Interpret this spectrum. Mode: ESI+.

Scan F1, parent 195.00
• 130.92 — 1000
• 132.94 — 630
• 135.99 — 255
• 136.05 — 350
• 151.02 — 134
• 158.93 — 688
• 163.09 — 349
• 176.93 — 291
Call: Likely inorganic or metal-containing ion. A better scan would help confirm this. Observed at 2.6 min.

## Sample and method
Mass spectrometer: ABI Sciex 5600 TripleTOF
Preparation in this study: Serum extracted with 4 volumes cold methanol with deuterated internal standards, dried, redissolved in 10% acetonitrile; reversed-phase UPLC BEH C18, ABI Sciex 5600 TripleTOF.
Run type: standard
Sample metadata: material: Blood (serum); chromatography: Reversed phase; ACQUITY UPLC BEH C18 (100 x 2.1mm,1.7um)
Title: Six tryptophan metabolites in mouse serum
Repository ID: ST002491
